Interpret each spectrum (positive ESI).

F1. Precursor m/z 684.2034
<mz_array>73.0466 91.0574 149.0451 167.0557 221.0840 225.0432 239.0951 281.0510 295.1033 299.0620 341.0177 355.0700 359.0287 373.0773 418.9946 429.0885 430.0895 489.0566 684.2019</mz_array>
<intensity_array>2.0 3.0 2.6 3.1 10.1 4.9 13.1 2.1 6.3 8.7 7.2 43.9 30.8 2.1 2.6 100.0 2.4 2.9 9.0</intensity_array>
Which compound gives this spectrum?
Reads as siloxane background ion. Estimated probability 0.95. tR 28.0 min. Collision energy 23.

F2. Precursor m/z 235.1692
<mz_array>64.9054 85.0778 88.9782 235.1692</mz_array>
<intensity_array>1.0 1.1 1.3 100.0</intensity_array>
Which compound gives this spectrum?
Tentative composition C15H23O2+. This scan alone may not settle the call. tR 27.9 min. Collision energy 23.

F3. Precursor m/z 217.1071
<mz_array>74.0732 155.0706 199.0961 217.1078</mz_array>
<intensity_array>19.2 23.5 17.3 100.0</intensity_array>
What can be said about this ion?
Mass differences fit H2O to 199.0961. Tentative composition C10H17O5+. Estimated probability 0.54. tR 28.0 min. Collision energy 23.
Possible structures for C10H16O5 [M+H]+ (probability): 6-(2-methyl-1,3-dioxolan-2-yl)-3-oxohexanoic acid, CC1(CCCC(=O)CC(=O)O)OCCO1, p=0.10; not listed, p=0.90

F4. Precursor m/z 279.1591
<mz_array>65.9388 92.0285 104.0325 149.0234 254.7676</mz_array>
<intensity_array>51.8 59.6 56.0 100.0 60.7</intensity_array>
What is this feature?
C16H23O4+; most likely C16H22O4 as [M+H]+. No structure assigned. tR 27.9 min. Collision energy 23.

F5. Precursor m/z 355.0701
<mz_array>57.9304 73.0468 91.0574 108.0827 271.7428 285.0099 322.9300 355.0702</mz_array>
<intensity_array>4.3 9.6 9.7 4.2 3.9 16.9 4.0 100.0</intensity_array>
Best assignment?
Reads as siloxane background ion. Estimated probability 0.95. tR 27.9 min. Collision energy 23.

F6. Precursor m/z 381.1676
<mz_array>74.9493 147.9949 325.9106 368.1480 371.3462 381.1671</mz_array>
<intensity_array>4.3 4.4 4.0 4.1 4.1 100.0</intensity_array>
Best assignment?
Tentative composition C21H26NaO5+. Another ion of the same compound would help confirm this. tR 28.0 min. Collision energy 23.

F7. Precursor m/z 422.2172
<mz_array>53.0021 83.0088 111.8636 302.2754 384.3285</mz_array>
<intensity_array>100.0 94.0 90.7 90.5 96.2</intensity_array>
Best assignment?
Tentative composition C22H32NO7+. Some main peaks are unassigned, so the spectrum may be mixed. tR 28.0 min. Collision energy 23.

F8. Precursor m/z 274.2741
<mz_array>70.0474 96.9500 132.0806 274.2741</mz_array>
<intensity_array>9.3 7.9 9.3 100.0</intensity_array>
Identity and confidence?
Tentative composition C16H36NO2+. tR 27.9 min. Collision energy 23.

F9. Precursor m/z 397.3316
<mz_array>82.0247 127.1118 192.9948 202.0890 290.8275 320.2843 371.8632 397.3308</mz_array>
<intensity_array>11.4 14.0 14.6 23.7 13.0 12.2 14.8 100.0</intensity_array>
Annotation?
Ion formula C24H45O4+; adduct and structure open. This scan alone may not settle the call. tR 27.9 min. Collision energy 23.

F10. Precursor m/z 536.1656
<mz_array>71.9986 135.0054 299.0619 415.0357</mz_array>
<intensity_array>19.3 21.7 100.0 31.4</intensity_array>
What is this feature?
Reads as siloxane background ion. This scan alone may not settle the call. Estimated probability 0.93. tR 28.0 min. Collision energy 23.

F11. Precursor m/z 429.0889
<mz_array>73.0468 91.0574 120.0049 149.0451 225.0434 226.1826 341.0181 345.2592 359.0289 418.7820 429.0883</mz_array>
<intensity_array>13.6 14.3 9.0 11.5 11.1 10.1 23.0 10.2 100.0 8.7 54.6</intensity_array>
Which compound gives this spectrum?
Reads as siloxane background ion. Estimated probability 0.95. tR 28.0 min. Collision energy 23.

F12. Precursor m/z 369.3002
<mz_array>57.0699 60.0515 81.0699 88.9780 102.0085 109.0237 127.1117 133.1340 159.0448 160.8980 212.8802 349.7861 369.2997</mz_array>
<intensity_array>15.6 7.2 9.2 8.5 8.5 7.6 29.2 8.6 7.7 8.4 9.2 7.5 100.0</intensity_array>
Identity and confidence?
Tentative composition C22H41O4+. tR 28.0 min. Collision energy 23.

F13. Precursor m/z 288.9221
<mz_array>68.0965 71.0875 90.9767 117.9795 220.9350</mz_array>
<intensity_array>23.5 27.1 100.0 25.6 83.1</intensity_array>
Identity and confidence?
Reads as inorganic or metal-containing ion. Estimated probability 0.65. tR 28.0 min. Collision energy 23.

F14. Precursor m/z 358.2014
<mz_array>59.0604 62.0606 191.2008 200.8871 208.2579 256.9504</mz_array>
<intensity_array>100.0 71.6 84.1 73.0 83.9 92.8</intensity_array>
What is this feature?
Tentative composition C21H28NO4+. tR 27.9 min. Collision energy 23.

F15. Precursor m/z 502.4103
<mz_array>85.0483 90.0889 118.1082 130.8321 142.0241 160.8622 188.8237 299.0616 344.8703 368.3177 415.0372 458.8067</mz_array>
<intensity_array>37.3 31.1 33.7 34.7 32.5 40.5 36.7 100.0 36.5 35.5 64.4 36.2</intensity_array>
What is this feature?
Reads as siloxane background ion. This scan alone may not settle the call. Estimated probability 0.93. tR 27.9 min. Collision energy 23.

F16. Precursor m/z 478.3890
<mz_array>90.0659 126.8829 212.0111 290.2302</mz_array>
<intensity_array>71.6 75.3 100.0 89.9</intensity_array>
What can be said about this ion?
Tentative composition C29H52NO4+. The spectrum may be mixed. tR 28.0 min. Collision energy 23.

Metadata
Organism: Homo sapiens
MS platform: Thermo Orbitrap Exploris 240
Sample: strain: HFF-hTERT fibroblasts; material: cultured fibroblast cells; treatment: HCMV infection (TB40/E-GFP); time: 72 hours post infection; sample source: Primary human fibroblast cells (HFF); chromatography: Reversed phase; Phenomenex Kinetex C18 (100 x 2.1mm,2.6um)
Title: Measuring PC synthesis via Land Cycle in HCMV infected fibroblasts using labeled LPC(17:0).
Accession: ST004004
